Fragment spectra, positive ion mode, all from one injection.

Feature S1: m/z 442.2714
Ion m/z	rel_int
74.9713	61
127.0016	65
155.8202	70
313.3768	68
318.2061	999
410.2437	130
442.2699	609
Best ion formula, uncertain: C25H36N3O4+. Retention 3385 s.
Peak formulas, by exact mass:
  318.2061 = C19H28NO3+
  410.2437 = C24H32N3O3+
  442.2699 = C25H36N3O4+ (precursor)

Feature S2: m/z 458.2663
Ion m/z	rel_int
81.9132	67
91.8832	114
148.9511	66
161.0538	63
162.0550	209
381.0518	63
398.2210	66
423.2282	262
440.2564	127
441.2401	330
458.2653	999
Ion formula C25H36N3O5+; adduct and structure open. Retention 3352 s.
Peak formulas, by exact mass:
  162.0550 = C9H8NO2+
  398.2210 = C23H30N2O4+•
  423.2282 = C25H31N2O4+
  441.2401 = C25H33N2O5+
  458.2653 = C25H36N3O5+ (precursor)
Possible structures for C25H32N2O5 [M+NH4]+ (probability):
  Ifetroban, CCCCCNC(=O)c1coc(C2C3CCC(O3)C2Cc2ccccc2CCC(=O)O)n1 (0.30)
  something else (0.70)

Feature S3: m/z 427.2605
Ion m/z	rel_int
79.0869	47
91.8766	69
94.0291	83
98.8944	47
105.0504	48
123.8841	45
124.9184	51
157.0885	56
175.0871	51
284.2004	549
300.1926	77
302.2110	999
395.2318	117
Ion C25H35N2O4+, likely [M+H]+ of C25H34N2O4; structure open. Retention 3404 s.
Peak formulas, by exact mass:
  94.0291 = C5H4NO+
  175.0871 = C10H11N2O+
  284.2004 = C19H26NO+
  302.2110 = C19H28NO2+

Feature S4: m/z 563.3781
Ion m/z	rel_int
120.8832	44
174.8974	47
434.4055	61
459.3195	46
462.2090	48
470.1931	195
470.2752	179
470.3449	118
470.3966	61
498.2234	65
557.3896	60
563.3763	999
Best ion formula, uncertain: C27H56NaO10+. Another ion of the same compound would help confirm this. Retention 3429 s.

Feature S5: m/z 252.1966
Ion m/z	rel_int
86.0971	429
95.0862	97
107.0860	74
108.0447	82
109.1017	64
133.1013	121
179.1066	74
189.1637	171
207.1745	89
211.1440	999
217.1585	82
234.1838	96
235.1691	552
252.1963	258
Ion formula C15H26NO2+; adduct and structure open. Retention 3372 s.
Peak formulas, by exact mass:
  86.0971 = C5H12N+
  95.0862 = C7H11+
  107.0860 = C8H11+
  108.0447 = C6H6NO+
  109.1017 = C8H13+
  133.1013 = C10H13+
  179.1066 = C11H15O2+
  189.1637 = C14H21+
  207.1745 = C14H23O+
  217.1585 = C15H21O+
  235.1691 = C15H23O2+
  252.1963 = C15H26NO2+ (precursor)

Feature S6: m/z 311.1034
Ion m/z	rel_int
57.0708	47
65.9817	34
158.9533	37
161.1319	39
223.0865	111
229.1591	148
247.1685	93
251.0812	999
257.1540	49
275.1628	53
Best ion formula, uncertain: C17H15N2O4+. The call may need more than this one scan. Retention 3331 s.
Peak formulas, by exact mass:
  223.0865 = C14H11N2O+
  251.0812 = C15H11N2O2+

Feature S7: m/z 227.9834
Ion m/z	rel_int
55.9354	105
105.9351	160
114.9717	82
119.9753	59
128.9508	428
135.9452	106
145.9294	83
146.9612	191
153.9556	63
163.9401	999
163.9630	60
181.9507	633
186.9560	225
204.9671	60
Likely inorganic or metal-containing ion. Retention 3351 s.

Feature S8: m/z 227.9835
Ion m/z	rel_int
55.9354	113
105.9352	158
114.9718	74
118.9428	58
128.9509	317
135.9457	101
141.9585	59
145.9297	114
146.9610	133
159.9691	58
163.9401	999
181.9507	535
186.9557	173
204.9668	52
Likely inorganic or metal-containing ion. Retention 3384 s.

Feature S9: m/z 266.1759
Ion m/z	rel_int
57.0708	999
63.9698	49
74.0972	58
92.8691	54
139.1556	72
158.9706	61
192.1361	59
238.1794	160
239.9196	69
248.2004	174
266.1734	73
Best ion formula, uncertain: C15H24NO3+. Retention 3336 s.
Peak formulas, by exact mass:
  57.0708 = C4H9+
  74.0972 = C4H12N+
  238.1794 = C14H24NO2+
  266.1734 = C15H24NO3+ (precursor)

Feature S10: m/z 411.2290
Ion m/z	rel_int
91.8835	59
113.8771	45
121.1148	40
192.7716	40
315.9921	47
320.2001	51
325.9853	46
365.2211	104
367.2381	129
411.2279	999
Best ion formula, uncertain: C24H31N2O4+. Retention 3418 s.

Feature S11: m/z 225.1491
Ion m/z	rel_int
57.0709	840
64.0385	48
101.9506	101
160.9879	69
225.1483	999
Best ion formula, uncertain: C13H21O3+. Retention 3331 s.
Peak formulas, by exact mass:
  57.0709 = C4H9+
  225.1483 = C13H21O3+ (precursor)

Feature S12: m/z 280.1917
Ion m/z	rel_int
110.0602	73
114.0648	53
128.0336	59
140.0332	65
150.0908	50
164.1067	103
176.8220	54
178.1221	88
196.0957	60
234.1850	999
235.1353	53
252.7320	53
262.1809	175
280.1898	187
Ion C16H26NO3+, likely [M+H]+ of C16H25NO3; structure open. Retention 3310 s.
Peak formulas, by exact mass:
  110.0602 = C6H8NO+
  128.0336 = C5H6NO3+
  150.0908 = C9H12NO+
  164.1067 = C10H14NO+
  178.1221 = C11H16NO+
  234.1850 = C15H24NO+
  262.1809 = C16H24NO2+
  280.1898 = C16H26NO3+ (precursor)

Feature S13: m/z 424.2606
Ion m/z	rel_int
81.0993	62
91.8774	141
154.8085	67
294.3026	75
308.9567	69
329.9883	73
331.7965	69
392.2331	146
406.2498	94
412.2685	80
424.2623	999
Ion C25H34N3O3+, likely [M+H]+ of C25H33N3O3; structure open. Retention 3340 s.

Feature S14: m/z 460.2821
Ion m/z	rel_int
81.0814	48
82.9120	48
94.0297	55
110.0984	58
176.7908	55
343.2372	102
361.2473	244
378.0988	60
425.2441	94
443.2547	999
Mass differences fit NH3 to 443.2547. Ranked ion formulas (unconfirmed): C21H44NNaO6P+ (60% of fragment height). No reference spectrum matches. Retention 3337 s.

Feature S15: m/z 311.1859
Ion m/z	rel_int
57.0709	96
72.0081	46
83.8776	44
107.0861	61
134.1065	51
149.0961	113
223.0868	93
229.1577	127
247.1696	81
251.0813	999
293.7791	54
Best ion formula, uncertain: C17H27O5+. This scan alone may not settle the call. Much of the strong signal is not assigned to this ion. Retention 3331 s.

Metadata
Organism or sample type: Streptomyces coelicolor
Mass spectrometer: Diones UltiMate 3000
Study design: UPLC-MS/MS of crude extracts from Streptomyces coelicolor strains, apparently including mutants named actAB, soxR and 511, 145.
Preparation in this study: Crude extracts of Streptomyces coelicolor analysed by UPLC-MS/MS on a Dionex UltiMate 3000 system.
Title: Streptomyces data August 2019
